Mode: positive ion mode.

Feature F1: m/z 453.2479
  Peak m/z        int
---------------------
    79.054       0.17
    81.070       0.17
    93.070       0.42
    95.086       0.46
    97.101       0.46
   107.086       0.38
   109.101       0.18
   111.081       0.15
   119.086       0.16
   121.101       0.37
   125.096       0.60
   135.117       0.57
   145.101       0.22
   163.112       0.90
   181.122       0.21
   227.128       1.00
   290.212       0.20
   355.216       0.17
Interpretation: The ion at 227.128 would be the monomer if this is a proton-bound dimer. Candidate ion formulas, none certain: C24H37O8+ (score 0.85, explains 92%). Assuming C24H37O8+: peaks explained: 227.128 C12H19O4+, 181.122 C11H17O2+, 163.112 C11H15O+, 145.101 C11H13+, 135.117 C10H15+, 125.096 C8H13O+, 121.101 C9H13+, 119.086 C9H11+, 111.081 C7H11O+, 109.101 C8H13+, 107.086 C8H11+, 97.101 C7H13+, 95.086 C7H11+, 93.070 C7H9+, 81.070 C6H9+, 79.054 C6H7+. RT = 304 s

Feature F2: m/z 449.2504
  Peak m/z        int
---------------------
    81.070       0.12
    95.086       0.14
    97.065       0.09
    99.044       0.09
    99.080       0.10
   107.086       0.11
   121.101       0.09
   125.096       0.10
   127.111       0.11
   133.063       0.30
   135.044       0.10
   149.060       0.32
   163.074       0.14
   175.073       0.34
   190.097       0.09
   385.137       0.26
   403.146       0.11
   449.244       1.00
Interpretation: Low-mass fragments fit 125.096 C8H13O+, 121.101 C9H13+, 107.086 C8H11+, 99.080 C6H11O+, 99.044 C5H7O2+, 97.065 C6H9O+, 95.086 C7H11+, 81.070 C6H9+. Candidate ion formulas, none certain: C23H38NaO7+ (score 0.20, explains 89%). RT = 303 s

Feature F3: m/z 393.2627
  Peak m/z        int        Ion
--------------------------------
    69.034       0.22   C4H5O+
    81.070       0.11    C6H9+
    93.070       0.19    C7H9+
    95.086       0.23   C7H11+
    99.044       0.34  C5H7O2+
    99.080       0.12  C6H11O+
   107.086       0.11   C8H11+
   109.065       0.12   C7H9O+
   119.086       0.10   C9H11+
   121.101       0.25   C9H13+
   123.081       0.30  C8H11O+
   125.096       0.55  C8H13O+
   133.101       0.10  C10H13+
   137.096       0.18  C9H13O+
   145.101       0.22  C11H13+
   205.122       0.39 C13H17O2+
   223.133       0.21 C13H19O3+
   393.263       1.00 precursor
Interpretation: Composition C23H37O5+; not identified further. A better scan would help confirm this. RT = 302 s

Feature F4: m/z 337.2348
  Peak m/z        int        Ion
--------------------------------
    57.070       0.03    C4H9+
    71.050       0.03   C4H7O+
    71.086       0.03   C5H11+
    81.070       0.03    C6H9+
    95.049       0.03   C6H7O+
    95.086       0.04   C7H11+
   107.086       0.06   C8H11+
   109.065       0.03   C7H9O+
   121.101       0.06   C9H13+
   123.081       0.04  C8H11O+
   168.139       0.07
   178.919       0.04
   209.078       0.24 C9H14NaO4+
   224.925       0.04
   280.987       0.07
   291.195       0.04
   319.226       0.08
   337.236       1.00 precursor
Interpretation: Ion formula probably C18H34NaO4+. RT = 305 s

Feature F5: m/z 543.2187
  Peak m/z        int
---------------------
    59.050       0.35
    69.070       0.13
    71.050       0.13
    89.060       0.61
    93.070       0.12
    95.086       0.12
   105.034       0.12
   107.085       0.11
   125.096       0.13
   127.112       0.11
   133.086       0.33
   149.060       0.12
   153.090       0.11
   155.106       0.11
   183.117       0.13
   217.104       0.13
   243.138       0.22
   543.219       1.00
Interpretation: Low-mass fragments fit 133.086 C6H13O3+, 127.112 C8H15O+, 125.096 C8H13O+, 107.085 C8H11+, 95.086 C7H11+, 93.070 C7H9+, 89.060 C4H9O2+, 71.050 C4H7O+, 69.070 C5H9+, 59.050 C3H7O+. Candidate ion formulas, none certain: C27H36NaO10+ (score 0.12, explains 96%). RT = 308 s

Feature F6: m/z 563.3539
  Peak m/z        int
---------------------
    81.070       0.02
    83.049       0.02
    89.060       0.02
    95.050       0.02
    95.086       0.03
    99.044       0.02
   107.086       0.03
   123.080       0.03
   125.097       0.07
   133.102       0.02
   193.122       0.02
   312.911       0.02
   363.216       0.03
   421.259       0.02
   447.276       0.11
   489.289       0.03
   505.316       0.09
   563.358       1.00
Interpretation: Low-mass fragments fit 133.102 C10H13+, 125.097 C8H13O+, 107.086 C8H11+, 99.044 C5H7O2+, 95.086 C7H11+, 95.050 C6H7O+, 89.060 C4H9O2+, 83.049 C5H7O+, 81.070 C6H9+. RT = 301 s

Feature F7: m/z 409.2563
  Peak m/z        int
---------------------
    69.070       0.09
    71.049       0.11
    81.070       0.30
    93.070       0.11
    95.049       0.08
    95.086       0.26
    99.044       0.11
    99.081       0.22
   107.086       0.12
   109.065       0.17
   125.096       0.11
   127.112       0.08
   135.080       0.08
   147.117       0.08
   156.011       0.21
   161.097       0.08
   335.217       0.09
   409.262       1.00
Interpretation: Low-mass fragments fit 147.117 C11H15+, 127.112 C8H15O+, 125.096 C8H13O+, 107.086 C8H11+, 99.081 C6H11O+, 99.044 C5H7O2+, 95.086 C7H11+, 95.049 C6H7O+, 93.070 C7H9+, 81.070 C6H9+, 71.049 C4H7O+, 69.070 C5H9+. Candidate ion formulas, none certain: C23H37O6+ (score 0.32, explains 89%). RT = 307 s

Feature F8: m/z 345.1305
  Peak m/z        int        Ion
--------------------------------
    71.050       0.05   C4H7O+
    79.054       0.04    C6H7+
    81.070       0.05    C6H9+
    93.070       0.04    C7H9+
    95.086       0.04   C7H11+
    99.081       0.05  C6H11O+
   105.033       0.07   C7H5O+
   107.086       0.05   C8H11+
   109.101       0.05   C8H13+
   121.101       0.04   C9H13+
   123.081       0.04  C8H11O+
   125.096       0.04  C8H13O+
   133.101       0.05  C10H13+
   145.101       0.05  C11H13+
   159.117       0.05  C12H15+
   189.127       0.05 C13H17O+
   309.824       0.04
   345.131       1.00 precursor
Interpretation: Ion formula probably C17H22NaO6+. RT = 300 s

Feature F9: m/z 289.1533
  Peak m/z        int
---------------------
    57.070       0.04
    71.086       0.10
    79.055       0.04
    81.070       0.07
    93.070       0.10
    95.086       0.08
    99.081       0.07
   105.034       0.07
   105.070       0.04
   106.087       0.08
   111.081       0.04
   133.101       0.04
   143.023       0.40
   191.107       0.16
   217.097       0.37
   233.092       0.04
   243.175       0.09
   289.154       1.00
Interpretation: Low-mass fragments fit 133.101 C10H13+, 111.081 C7H11O+, 106.087 C4H12NO2+, 105.070 C8H9+, 99.081 C6H11O+, 95.086 C7H11+, 93.070 C7H9+, 81.070 C6H9+, 79.055 C6H7+, 71.086 C5H11+, 57.070 C4H9+. Candidate ion formulas, none certain: C16H21N2O3+ (score 0.16, explains 95%). RT = 306 s

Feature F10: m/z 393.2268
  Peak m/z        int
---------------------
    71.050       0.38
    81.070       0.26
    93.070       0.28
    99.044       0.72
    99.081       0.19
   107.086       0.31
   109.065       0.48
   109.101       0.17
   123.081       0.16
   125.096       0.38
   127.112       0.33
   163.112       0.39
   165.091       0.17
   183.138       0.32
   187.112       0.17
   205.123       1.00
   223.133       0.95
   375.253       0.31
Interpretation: Candidate ion formulas, none certain: C22H33O6+ (score 0.77, explains 92%). Assuming C22H33O6+: main product ions: 223.133 C13H19O3+, 205.123 C13H17O2+, 187.112 C13H15O+, 183.138 C11H19O2+, 165.091 C10H13O2+, 163.112 C11H15O+, 127.112 C8H15O+, 125.096 C8H13O+, 123.081 C8H11O+, 109.101 C8H13+, 109.065 C7H9O+, 107.086 C8H11+, 99.081 C6H11O+, 99.044 C5H7O2+, 93.070 C7H9+, 81.070 C6H9+, 71.050 C4H7O+. RT = 307 s

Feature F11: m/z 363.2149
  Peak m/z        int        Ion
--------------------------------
    71.050       0.14   C4H7O+
    71.086       0.08   C5H11+
    81.070       0.07    C6H9+
    99.081       0.08  C6H11O+
   105.034       0.22   C7H5O+
   107.086       0.16   C8H11+
   109.065       0.08   C7H9O+
   109.101       0.07   C8H13+
   123.081       0.07  C8H11O+
   125.096       0.07  C8H13O+
   127.112       0.21  C8H15O+
   133.101       0.15  C10H13+
   149.060       0.25  C9H9O2+
   149.096       0.08 C10H13O+
   209.117       0.07 C12H17O3+
   345.206       0.08 C21H29O4+ (H2O lost)
   345.245       0.15
   363.215       1.00 precursor
Interpretation: Ion formula probably C21H31O5+. The call may need more than this one scan. RT = 304 s

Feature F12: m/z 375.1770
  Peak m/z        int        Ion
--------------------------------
    69.070       0.02    C5H9+
    71.050       0.02   C4H7O+
    81.070       0.03    C6H9+
    85.065       0.01   C5H9O+
    95.085       0.02   C7H11+
    99.044       0.01  C5H7O2+
   107.085       0.02   C8H11+
   109.065       0.02   C7H9O+
   119.085       0.01   C9H11+
   123.081       0.02  C8H11O+
   125.096       0.04  C8H13O+
   127.112       0.01  C8H15O+
   163.112       0.03 C11H15O+
   205.122       0.03 C13H17O2+
   233.079       0.05 C11H14NaO4+
   261.109       0.11 C13H18NaO4+
   357.243       0.01
   375.178       1.00 precursor
Interpretation: Ion C19H28NaO6+, likely [M+Na]+ of C19H28O6; structure open. RT = 303 s

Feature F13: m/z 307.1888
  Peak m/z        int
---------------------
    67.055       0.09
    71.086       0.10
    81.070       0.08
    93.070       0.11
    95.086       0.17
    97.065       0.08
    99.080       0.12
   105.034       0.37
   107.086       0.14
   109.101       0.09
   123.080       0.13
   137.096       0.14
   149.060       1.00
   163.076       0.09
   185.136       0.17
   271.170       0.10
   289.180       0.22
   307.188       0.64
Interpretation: Losses from the precursor: H2O to 289.180. Candidate ion formulas, none certain: C18H27O4+ (score 0.88, explains 94%). Assuming C18H27O4+: fragments: 289.180 C18H25O3+, 271.170 C18H23O2+, 163.076 C10H11O2+, 149.060 C9H9O2+, 137.096 C9H13O+, 123.080 C8H11O+, 109.101 C8H13+, 107.086 C8H11+, 105.034 C7H5O+, 99.080 C6H11O+, 97.065 C6H9O+, 95.086 C7H11+, 93.070 C7H9+, 81.070 C6H9+, 71.086 C5H11+, 67.055 C5H7+. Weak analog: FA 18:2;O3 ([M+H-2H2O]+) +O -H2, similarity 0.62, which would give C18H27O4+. RT = 303 s

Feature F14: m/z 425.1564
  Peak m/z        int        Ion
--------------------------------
    69.070       0.05    C5H9+
    71.086       0.05   C5H11+
    79.055       0.04    C6H7+
    81.070       0.06    C6H9+
    93.070       0.14    C7H9+
    95.086       0.16   C7H11+
    97.065       0.06   C6H9O+
   105.034       0.04   C7H5O+
   107.086       0.07   C8H11+
   108.126       0.03
   109.065       0.04   C7H9O+
   125.097       0.03  C8H13O+
   127.112       0.05  C8H15O+
   135.081       0.04  C9H11O+
   153.091       0.05 C9H13O2+
   207.136       0.06 C11H20NaO2+
   338.704       0.04
   425.158       1.00 precursor
Interpretation: Ion formula probably C22H26NaO7+. RT = 304 s

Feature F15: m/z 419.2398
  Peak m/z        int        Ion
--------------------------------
    71.049       0.03   C4H7O+
    71.086       0.03   C5H11+
    79.055       0.02    C6H7+
    81.070       0.03    C6H9+
    99.044       0.03  C5H7O2+
   105.033       0.04   C7H5O+
   107.086       0.07   C8H11+
   109.102       0.03   C8H13+
   119.085       0.03   C9H11+
   121.101       0.02   C9H13+
   125.096       0.03  C8H13O+
   149.060       0.03  C9H9O2+
   238.138       0.02
   249.146       0.02 C13H22NaO3+
   361.235       0.13 C20H34NaO4+ (C2H2O2 lost)
   362.237       0.02
   401.191       0.03
   419.240       1.00 precursor
Interpretation: Ion formula probably C22H36NaO6+. RT = 301 s

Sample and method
Mass spectrometer: Q Exactive
Study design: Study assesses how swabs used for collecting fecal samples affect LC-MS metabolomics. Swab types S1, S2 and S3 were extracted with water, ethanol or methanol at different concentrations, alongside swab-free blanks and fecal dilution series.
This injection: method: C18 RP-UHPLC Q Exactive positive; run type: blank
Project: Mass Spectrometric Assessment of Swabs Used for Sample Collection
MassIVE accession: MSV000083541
